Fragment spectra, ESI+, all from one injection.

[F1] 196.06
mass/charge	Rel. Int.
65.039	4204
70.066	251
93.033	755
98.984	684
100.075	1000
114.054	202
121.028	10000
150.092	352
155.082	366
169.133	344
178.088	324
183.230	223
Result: Fragments with one fitting formula: 121.028 C7H5O2+, 93.033 C6H5O+, 65.039 C5H5+. Retention 5.8 min.

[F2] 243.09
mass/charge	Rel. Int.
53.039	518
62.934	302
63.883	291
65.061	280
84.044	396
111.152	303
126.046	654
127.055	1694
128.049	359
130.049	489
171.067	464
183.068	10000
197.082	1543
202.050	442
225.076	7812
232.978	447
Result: Fragments with one fitting formula: 127.055 C10H7+, 53.039 C4H5+. Retention 5.9 min.

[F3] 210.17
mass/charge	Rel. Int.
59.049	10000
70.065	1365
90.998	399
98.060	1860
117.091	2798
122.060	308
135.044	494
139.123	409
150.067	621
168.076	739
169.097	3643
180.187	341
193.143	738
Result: Unknown. Retention 5.9 min.

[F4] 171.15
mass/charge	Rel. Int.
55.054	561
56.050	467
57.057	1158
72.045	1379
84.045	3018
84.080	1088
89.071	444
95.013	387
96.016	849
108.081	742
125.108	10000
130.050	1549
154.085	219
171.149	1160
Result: Fragments with one fitting formula: 125.108 C7H13N2+, 84.080 C5H10N+, 84.045 C4H6NO+, 72.045 C3H6NO+, 55.054 C4H7+. Retention 5.9 min.

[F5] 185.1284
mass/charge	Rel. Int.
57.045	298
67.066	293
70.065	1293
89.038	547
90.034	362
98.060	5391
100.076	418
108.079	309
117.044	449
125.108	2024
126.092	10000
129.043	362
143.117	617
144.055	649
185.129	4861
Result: Fragments with one fitting formula: 126.092 C7H12NO+, 125.108 C7H13N2+, 98.060 C5H8NO+, 70.065 C4H8N+. Retention 5.9 min.

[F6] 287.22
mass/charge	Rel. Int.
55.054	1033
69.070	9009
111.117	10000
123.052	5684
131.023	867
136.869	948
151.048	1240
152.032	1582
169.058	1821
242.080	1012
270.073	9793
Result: Fragments with one fitting formula: 111.117 C8H15+, 69.070 C5H9+, 55.054 C4H7+. Retention 5.9 min.

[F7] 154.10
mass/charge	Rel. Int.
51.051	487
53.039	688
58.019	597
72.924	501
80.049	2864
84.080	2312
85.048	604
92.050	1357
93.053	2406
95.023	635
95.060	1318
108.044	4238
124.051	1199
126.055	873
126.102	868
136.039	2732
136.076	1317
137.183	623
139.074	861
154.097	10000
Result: Unknown. Retention 5.9 min.

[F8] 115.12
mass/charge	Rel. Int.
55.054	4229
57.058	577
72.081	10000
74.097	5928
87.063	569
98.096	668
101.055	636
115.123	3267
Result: No confident match or formula. Retention 5.9 min.

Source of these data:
Organism or sample type: Homo sapiens
Mass spectrometer: Q Exactive
Preparation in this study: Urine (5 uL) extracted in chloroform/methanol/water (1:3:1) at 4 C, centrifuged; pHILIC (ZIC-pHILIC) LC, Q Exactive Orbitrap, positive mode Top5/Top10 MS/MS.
Smoking: ExSmoker
Clinical group: resistant hypertension patients
Material: urine
Method: pHILIC, Q Exactive, positive mode MS/MS
Extract: chloroform/methanol/water (1:3:1)
Data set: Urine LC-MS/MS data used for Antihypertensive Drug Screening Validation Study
